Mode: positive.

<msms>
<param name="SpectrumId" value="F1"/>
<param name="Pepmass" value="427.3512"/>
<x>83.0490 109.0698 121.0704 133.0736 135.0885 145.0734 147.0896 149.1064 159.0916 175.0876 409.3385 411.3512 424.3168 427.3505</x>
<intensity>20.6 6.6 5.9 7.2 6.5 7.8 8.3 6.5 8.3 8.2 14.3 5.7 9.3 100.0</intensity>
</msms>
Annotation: Small ions: 159.0916 C10H11N2+, 83.0490 C5H7O+. Commonly read as 159.0916 (tryptophan immonium), though other structures fit. Eluted at 6.9 min.

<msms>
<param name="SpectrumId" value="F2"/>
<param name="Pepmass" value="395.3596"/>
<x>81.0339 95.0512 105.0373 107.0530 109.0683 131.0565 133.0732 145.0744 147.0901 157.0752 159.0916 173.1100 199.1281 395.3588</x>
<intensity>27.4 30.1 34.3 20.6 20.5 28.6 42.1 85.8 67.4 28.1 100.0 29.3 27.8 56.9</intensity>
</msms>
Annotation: Small ions: 159.0916 C10H11N2+, 81.0339 C5H5O+. Commonly read as 159.0916 (tryptophan immonium), though other structures fit. Eluted at 6.9 min.

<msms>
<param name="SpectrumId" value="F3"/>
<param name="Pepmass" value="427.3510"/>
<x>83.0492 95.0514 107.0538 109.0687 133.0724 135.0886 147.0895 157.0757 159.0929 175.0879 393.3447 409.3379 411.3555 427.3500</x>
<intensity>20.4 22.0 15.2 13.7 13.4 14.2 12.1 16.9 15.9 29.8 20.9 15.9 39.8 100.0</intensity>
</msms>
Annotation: Small ions: 157.0757 C10H9N2+, 83.0492 C5H7O+. Eluted at 6.9 min.

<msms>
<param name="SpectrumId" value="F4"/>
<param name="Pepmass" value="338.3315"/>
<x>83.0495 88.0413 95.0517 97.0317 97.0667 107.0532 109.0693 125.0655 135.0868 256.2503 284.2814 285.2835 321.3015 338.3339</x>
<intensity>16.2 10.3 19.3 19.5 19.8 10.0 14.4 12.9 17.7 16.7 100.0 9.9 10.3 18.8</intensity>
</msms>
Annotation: Small ions: 83.0495 C5H7O+. Eluted at 6.9 min.

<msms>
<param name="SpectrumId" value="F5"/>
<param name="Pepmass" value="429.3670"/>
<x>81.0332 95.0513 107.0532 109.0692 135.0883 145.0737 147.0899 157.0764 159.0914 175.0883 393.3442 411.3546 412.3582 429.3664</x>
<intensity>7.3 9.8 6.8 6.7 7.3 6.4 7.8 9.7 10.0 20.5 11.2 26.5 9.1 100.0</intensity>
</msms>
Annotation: Neutral losses: H2O to 411.3546, 2 H2O to 393.3442. Small ions: 159.0914 C10H11N2+, 157.0764 C10H9N2+, 81.0332 C5H5O+. Commonly read as 159.0914 (tryptophan immonium), though other structures fit. Eluted at 6.9 min.

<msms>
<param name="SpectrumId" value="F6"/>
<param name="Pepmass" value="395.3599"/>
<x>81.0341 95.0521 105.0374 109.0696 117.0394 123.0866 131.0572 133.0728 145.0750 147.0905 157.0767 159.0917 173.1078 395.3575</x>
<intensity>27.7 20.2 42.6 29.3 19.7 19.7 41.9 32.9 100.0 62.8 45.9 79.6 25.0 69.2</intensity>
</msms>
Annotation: Small ions: 173.1078 C11H13N2+, 159.0917 C10H11N2+. Commonly read as 159.0917 (tryptophan immonium), though other structures fit. Eluted at 6.9 min.

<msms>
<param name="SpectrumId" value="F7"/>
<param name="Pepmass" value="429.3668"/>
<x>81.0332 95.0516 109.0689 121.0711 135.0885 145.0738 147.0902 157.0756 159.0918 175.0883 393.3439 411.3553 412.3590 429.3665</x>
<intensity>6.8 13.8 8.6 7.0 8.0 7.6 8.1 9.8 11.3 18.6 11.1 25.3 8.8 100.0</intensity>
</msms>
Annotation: Neutral losses: H2O to 411.3553, 2 H2O to 393.3439. Small ions: 159.0918 C10H11N2+, 157.0756 C10H9N2+, 81.0332 C5H5O+. Commonly read as 159.0918 (tryptophan immonium), though other structures fit. Eluted at 7.0 min.

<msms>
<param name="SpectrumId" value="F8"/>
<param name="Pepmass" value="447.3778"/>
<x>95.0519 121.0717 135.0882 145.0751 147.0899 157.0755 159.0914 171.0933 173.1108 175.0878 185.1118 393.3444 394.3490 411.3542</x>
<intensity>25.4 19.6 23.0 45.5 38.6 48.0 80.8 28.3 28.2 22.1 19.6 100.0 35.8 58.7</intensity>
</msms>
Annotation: Neutral losses: 3 H2O to 393.3444. Small ions: 159.0914 C10H11N2+. Commonly read as 159.0914 (tryptophan immonium), though other structures fit. Eluted at 7.0 min.

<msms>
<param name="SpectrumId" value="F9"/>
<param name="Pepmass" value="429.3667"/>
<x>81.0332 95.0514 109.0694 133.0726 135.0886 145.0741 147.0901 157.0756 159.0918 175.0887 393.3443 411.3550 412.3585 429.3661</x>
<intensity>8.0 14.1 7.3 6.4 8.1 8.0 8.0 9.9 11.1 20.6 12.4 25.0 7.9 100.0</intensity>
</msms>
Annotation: Neutral losses: H2O to 411.3550, 2 H2O to 393.3443. Small ions: 159.0918 C10H11N2+, 157.0756 C10H9N2+, 81.0332 C5H5O+. Commonly read as 159.0918 (tryptophan immonium), though other structures fit. Eluted at 7.0 min.

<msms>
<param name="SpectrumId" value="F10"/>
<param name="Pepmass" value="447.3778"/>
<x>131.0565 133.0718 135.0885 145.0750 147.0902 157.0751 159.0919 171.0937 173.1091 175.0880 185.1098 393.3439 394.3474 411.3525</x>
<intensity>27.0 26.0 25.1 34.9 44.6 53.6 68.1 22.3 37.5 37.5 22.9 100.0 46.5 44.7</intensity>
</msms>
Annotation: Small ions: 159.0919 C10H11N2+. Commonly read as 159.0919 (tryptophan immonium), though other structures fit. Eluted at 7.0 min.

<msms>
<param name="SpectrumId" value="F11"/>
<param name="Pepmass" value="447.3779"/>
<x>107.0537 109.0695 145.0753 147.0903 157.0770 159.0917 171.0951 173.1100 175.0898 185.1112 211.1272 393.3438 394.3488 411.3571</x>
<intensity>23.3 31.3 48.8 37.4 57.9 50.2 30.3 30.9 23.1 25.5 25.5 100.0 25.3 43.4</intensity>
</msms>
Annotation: Small ions: 159.0917 C10H11N2+. Commonly read as 159.0917 (tryptophan immonium), though other structures fit. Eluted at 7.1 min.

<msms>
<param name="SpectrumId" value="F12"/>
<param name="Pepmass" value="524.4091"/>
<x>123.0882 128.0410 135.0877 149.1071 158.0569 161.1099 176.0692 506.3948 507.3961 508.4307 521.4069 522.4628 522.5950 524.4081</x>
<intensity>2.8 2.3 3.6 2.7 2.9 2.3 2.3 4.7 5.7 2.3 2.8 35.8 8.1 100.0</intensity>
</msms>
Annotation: Best ion formula, uncertain: C27H59NO6P+. Eluted at 7.1 min.

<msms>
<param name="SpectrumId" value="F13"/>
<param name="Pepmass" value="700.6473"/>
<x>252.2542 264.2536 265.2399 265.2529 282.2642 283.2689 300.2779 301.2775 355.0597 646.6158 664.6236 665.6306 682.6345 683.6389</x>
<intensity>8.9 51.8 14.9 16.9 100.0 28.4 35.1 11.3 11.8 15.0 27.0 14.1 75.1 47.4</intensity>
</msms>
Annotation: Best ion formula, uncertain: C42H86NO6+. This scan alone may not settle the call. Eluted at 7.2 min.

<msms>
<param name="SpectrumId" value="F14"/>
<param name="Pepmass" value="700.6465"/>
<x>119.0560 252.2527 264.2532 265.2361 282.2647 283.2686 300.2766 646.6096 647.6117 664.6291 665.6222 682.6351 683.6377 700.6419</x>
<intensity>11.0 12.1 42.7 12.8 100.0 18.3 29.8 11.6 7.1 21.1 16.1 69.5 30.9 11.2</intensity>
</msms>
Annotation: Best ion formula, uncertain: C42H86NO6+. This scan alone may not settle the call. Some main peaks are unassigned, so the spectrum may be mixed. Eluted at 7.2 min.

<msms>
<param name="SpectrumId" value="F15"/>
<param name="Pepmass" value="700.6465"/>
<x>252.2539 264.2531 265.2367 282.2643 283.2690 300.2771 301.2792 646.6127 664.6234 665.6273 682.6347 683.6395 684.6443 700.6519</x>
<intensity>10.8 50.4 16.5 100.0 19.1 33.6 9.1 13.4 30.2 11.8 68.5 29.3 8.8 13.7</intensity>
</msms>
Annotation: Best ion formula, uncertain: C42H86NO6+. This scan alone may not settle the call. Some main peaks are unassigned, so the spectrum may be mixed. Eluted at 7.3 min.

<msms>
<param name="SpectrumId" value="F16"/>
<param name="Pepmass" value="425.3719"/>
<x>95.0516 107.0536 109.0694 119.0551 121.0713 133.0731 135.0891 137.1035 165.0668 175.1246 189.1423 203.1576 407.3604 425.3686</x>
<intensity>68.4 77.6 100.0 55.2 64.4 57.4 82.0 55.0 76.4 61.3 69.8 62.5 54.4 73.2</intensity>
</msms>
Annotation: Neutral losses: H2O to 407.3604. Eluted at 7.3 min.

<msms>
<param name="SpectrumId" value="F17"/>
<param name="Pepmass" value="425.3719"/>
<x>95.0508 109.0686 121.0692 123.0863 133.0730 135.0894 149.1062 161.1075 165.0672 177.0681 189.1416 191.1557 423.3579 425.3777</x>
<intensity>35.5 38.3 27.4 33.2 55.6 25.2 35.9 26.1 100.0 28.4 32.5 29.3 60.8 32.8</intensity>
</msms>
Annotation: Small ions: 161.1075 C10H13N2+. Eluted at 7.4 min.

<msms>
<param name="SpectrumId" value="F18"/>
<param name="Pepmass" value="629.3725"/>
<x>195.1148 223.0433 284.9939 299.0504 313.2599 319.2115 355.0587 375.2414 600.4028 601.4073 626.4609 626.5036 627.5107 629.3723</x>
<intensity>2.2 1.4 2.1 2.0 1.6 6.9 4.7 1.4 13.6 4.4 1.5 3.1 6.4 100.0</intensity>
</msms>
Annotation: Best ion formula, uncertain: C38H55NaO4P+. This ion alone may not settle the call. Eluted at 7.8 min.

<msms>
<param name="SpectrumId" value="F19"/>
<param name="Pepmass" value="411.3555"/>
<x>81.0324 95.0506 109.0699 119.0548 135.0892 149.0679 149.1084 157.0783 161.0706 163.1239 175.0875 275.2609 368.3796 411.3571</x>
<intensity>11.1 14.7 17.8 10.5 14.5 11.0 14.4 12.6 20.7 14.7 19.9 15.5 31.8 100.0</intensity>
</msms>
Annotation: Small ions: 161.0706 C9H9N2O+. Eluted at 7.8 min.

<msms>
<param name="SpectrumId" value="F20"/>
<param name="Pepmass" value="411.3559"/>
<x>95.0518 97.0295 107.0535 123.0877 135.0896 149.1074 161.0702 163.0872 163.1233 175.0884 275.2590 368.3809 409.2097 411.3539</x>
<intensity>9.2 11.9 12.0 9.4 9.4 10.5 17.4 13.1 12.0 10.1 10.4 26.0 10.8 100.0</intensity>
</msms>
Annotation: Small ions: 163.1233 C10H15N2+, 149.1074 C9H13N2+. Eluted at 7.8 min.

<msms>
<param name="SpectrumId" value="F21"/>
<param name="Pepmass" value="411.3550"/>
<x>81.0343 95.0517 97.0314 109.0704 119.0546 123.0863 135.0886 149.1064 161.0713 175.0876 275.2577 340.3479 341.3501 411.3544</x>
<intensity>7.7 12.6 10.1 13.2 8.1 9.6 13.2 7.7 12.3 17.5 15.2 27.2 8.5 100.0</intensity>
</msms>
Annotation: Not annotated. Eluted at 7.9 min.

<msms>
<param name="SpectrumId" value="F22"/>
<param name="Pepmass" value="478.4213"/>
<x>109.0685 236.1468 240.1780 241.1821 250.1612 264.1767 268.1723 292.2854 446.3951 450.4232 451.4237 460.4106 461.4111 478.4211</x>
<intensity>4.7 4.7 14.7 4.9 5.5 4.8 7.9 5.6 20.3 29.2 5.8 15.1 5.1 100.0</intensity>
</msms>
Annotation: Neutral losses: H2O to 460.4106, CH4O to 446.3951. Eluted at 7.9 min.

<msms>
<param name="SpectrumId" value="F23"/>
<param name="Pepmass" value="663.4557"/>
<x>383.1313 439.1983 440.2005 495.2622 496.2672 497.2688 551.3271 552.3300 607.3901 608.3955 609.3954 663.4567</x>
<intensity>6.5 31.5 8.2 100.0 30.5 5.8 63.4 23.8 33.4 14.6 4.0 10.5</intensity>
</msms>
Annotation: Composition C42H64O4P+; not identified further. This scan alone may not settle the call. Eluted at 8.3 min.

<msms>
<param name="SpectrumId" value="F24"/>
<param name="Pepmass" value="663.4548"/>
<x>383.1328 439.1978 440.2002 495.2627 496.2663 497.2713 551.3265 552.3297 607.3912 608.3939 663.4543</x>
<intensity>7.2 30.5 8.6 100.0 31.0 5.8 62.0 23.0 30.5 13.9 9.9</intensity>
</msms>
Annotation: Composition C42H64O4P+; not identified further. This scan alone may not settle the call. Eluted at 8.3 min.

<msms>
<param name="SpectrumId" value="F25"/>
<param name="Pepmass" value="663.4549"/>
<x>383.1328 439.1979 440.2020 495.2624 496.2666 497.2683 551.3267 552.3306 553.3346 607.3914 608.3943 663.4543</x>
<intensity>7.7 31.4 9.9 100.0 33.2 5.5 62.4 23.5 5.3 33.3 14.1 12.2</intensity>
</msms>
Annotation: Composition C42H64O4P+; not identified further. This scan alone may not settle the call. Eluted at 8.3 min.

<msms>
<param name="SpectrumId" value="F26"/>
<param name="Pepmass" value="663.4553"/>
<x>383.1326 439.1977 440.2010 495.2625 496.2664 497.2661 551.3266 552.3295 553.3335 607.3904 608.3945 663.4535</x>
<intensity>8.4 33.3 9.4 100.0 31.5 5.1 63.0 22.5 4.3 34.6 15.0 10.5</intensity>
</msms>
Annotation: Composition C42H64O4P+; not identified further. This scan alone may not settle the call. Eluted at 8.4 min.

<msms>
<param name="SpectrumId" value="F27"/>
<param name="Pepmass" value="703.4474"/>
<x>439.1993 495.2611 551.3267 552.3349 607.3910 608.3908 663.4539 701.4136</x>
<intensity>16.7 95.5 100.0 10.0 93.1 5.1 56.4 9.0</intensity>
<ann>"" "" "C32H49NaO4P+" "" "C38H56O4P+ (C4H9NaO lost)" "" "C42H64O4P+ (HNaO lost)" ""</ann>
</msms>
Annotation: Best ion formula, uncertain: C42H65NaO5P+. Confidence 0.87. Eluted at 8.4 min.

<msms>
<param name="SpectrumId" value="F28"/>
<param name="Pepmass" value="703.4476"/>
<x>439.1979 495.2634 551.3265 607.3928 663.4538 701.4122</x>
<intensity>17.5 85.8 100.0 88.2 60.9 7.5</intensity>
<ann>"" "C28H41NaO4P+" "C32H49NaO4P+" "C38H56O4P+ (C4H9NaO lost)" "C42H64O4P+ (HNaO lost)" ""</ann>
</msms>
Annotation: Best ion formula, uncertain: C42H65NaO5P+. Confidence 0.87. Eluted at 8.4 min.

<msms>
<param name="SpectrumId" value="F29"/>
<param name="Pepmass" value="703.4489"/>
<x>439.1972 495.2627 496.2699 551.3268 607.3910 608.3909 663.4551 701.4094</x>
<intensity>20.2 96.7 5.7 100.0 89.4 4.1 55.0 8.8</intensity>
<ann>"" "C28H41NaO4P+" "" "" "C38H56O4P+ (C4H9NaO lost)" "" "C42H64O4P+ (HNaO lost)" ""</ann>
</msms>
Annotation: Best ion formula, uncertain: C42H65NaO5P+. Confidence 0.87. Eluted at 8.5 min.

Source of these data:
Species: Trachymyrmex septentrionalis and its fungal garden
Acquired on: impact HD
Extract: dichloromethane:methanol 2:1
Material: fungus garden
Latitude and longitude as deposited: 34.70 N, 78.62 W
Chamber: top
Title: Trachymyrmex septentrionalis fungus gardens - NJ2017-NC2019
